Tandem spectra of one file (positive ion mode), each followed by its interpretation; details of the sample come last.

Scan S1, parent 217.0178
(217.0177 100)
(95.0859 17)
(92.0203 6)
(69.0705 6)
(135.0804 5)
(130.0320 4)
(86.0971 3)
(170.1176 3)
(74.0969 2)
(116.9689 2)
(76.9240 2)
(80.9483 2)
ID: No annotation. Eluted at 4.8 min.

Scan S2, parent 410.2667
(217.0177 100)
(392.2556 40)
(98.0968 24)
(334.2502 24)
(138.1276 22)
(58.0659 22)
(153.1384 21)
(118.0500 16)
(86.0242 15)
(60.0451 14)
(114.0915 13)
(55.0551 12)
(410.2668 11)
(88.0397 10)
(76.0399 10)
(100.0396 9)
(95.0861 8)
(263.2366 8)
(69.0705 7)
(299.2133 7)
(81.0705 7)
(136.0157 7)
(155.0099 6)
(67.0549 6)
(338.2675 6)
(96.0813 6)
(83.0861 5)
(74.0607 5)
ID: Low-mass fragments fit 138.1276 C9H16N+, 118.0500 C4H8NO3+, 114.0915 C6H12NO+, 100.0396 C4H6NO2+, 98.0968 C6H12N+, 96.0813 C6H10N+, 95.0861 C7H11+, 88.0397 C3H6NO2+, 86.0242 C3H4NO2+, 83.0861 C6H11+, 81.0705 C6H9+, 76.0399 C2H6NO2+, 74.0607 C3H8NO+, 69.0705 C5H9+, 67.0549 C5H7+. Eluted at 4.8 min.

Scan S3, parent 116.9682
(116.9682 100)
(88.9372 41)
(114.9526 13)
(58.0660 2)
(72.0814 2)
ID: Likely inorganic or metal-containing ion. Eluted at 4.8 min.

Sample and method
Sample origin: Homo sapiens
Acquired on: Q-Exactive MS
Study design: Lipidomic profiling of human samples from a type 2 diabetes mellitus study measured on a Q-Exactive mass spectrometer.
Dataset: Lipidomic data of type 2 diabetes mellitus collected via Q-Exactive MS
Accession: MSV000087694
